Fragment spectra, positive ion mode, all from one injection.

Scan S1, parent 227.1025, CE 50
69.0698 (10, C5H9+ (C5H6N2O4 lost)), 70.0650 (10, C4H8N+ (C6H7NO4 lost)), 84.0444 (2), 86.0964 (100, C5H12N+ (C5H3NO4 lost)), 199.1799 (1)
Assignment: Ion C10H15N2O4+, likely [M+H]+ of C10H14N2O4; structure open. The spectrum may be mixed. Retention 123 s.
Structure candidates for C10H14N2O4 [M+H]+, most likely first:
Cyclo(Pro-Glu), O=C(O)CCC1NC(=O)C2CCCN2C1=O 0.24
Pelopurin B, O=C1N2CCCC2(O)C(=O)N2CCCC12O 0.03
none of these 0.73

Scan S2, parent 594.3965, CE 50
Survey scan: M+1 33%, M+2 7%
70.0652 (22, C4H8N+), 110.0713 (74, C5H8N3+), 130.4341 (18), 217.7122 (20), 228.4161 (100), 251.1505 (95, C12H19N4O2+)
Assignment: Ion formula probably C29H52N7O6+. A better scan would help confirm this. Retention 123 s.

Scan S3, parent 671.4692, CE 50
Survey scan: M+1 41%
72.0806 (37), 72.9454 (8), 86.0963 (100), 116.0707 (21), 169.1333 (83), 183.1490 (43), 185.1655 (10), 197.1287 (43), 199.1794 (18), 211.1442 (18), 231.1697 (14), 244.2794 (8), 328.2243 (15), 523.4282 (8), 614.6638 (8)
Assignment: Low-mass fragments fit 169.1333 C9H17N2O+, 116.0707 C5H10NO2+, 86.0963 C5H12N+, 72.0806 C4H10N+. Formula candidates: C33H63N6O8+ (80% of fragment height). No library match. Retention 123 s.

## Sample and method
Species: Escherichia coli
Acquired on: Thermo Orbitrap Exploris 240
Time: 4 h
Dose: 4x MIC
Material: culture supernatant
Strain: clinical isolate
Dataset: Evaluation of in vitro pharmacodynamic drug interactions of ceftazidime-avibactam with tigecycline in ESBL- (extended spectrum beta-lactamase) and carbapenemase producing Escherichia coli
